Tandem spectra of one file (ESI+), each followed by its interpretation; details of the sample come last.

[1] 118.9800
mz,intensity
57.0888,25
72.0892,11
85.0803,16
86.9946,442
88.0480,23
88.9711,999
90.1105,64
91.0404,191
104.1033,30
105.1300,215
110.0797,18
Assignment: Likely inorganic or metal-containing ion. This scan alone may not settle the call. It comes off at 12.2 min.

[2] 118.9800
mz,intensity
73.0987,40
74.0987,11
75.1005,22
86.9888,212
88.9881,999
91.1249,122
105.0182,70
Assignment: Likely inorganic or metal-containing ion. This scan alone may not settle the call. It comes off at 12.1 min.

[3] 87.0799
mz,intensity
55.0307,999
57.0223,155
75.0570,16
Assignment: Ion formula probably C5H11O+. This scan alone may not settle the call. Much of the strong signal is not assigned to this ion. It comes off at 12.0 min.

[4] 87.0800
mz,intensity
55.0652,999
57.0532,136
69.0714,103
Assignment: Ion formula probably C5H11O+. This scan alone may not settle the call. Much of the strong signal is not assigned to this ion. It comes off at 12.1 min.

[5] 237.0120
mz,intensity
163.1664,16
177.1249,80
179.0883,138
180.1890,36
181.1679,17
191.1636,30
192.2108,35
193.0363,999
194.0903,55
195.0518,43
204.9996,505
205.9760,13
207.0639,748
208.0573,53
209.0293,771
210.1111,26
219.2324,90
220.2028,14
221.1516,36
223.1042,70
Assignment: Likely inorganic or metal-containing ion. This scan alone may not settle the call. It comes off at 12.1 min.

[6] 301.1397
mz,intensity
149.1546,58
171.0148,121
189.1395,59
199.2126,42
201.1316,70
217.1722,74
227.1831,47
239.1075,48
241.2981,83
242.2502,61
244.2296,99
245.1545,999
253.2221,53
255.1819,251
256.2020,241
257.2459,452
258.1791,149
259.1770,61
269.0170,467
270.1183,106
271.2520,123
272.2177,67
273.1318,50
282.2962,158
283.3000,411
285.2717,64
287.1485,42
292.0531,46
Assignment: Ion formula probably C16H22NaO4+. This ion alone may not settle the call. Much of the strong signal is not assigned to this ion. It comes off at 12.1 min.

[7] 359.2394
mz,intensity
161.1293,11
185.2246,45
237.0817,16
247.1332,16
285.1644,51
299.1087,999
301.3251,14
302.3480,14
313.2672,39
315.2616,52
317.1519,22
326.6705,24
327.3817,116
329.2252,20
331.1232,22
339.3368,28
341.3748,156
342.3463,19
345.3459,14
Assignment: Likely siloxane background ion. This scan alone may not settle the call. It comes off at 12.0 min.

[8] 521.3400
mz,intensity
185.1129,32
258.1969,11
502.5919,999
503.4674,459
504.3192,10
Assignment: Ion formula probably C26H51NO7P+. The selected precursor is its M+1 isotope peak. It comes off at 12.3 min.

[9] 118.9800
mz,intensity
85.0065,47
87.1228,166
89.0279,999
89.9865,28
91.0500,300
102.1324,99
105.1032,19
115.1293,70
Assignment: Likely inorganic or metal-containing ion. This scan alone may not settle the call. It comes off at 12.0 min.

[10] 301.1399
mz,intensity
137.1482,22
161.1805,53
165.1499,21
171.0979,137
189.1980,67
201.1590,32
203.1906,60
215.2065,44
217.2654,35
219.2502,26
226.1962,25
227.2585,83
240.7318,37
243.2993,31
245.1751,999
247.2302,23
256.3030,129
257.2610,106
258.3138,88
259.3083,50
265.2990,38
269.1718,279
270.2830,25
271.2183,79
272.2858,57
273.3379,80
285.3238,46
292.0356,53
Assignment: Composition C16H22NaO4+; not identified further. This ion alone may not settle the call. Much of the strong signal is not assigned to this ion. It comes off at 12.0 min.

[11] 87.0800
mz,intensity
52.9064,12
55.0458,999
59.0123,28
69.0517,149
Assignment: Ion formula probably C5H11O+. This scan alone may not settle the call. Much of the strong signal is not assigned to this ion. It comes off at 12.0 min.

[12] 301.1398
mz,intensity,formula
161.1938,37,
171.0778,102,C10H12NaO+
173.1455,37,
189.0920,48,C12H13O2+
201.1682,39,
213.1819,41,
217.1383,57,
225.0261,40,
239.0340,34,
240.2068,31,
241.2556,54,
245.1125,999,C13H18NaO3+
255.2209,217,
256.2645,151,
257.1285,144,
258.2626,79,
259.2718,48,
265.2478,36,
269.0897,241,
270.1977,49,
271.2061,77,
272.2191,79,
273.3078,99,
282.3551,72,
283.2762,308,
285.2546,24,
286.2626,46,
287.1959,26,
Assignment: Ion C16H22NaO4+, likely [M+Na]+ of C16H22O4; structure open. This ion alone may not settle the call. It comes off at 12.0 min.

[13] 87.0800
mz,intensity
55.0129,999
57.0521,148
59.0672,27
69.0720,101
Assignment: Ion formula probably C5H11O+. This scan alone may not settle the call. Much of the strong signal is not assigned to this ion. It comes off at 12.2 min.

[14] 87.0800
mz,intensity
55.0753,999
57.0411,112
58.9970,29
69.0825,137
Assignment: Ion formula probably C5H11O+. This scan alone may not settle the call. Much of the strong signal is not assigned to this ion. It comes off at 12.0 min.

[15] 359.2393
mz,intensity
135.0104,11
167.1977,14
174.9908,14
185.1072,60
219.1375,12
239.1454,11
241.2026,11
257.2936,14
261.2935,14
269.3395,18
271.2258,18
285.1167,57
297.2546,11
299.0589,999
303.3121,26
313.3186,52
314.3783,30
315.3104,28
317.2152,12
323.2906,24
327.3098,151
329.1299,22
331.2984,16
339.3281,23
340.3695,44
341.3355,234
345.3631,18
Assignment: Likely siloxane background ion. This scan alone may not settle the call. It comes off at 12.0 min.

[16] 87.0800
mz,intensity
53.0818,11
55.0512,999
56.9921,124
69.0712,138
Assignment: Ion formula probably C5H11O+. Much of the strong signal is not assigned to this ion. It comes off at 12.0 min.

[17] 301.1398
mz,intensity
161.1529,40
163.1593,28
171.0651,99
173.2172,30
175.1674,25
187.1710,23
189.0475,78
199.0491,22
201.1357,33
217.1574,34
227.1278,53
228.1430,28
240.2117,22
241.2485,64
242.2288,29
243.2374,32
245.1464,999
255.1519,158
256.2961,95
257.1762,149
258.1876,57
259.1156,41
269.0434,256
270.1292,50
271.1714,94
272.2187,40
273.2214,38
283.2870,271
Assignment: Ion formula probably C16H22NaO4+. This ion alone may not settle the call. Much of the strong signal is not assigned to this ion. It comes off at 12.0 min.

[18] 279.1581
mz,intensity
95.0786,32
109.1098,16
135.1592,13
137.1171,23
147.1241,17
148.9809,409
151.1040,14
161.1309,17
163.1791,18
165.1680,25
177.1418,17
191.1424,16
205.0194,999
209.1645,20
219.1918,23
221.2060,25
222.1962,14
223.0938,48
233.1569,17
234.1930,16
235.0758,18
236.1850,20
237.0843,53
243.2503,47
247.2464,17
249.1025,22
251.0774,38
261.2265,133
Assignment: Ion formula probably C16H23O4+. This scan alone may not settle the call. Much of the strong signal is not assigned to this ion. It comes off at 12.0 min.

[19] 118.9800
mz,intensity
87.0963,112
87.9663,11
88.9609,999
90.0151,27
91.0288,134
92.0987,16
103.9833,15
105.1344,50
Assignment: Likely inorganic or metal-containing ion. This scan alone may not settle the call. It comes off at 12.0 min.

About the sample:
Organism or sample type: Homo sapiens
MS platform: LTQ Orbitrap Velos (Thermo Scientific)
Preparation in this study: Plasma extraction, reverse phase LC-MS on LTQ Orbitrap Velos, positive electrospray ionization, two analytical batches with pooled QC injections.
Material: maternal plasma
Title: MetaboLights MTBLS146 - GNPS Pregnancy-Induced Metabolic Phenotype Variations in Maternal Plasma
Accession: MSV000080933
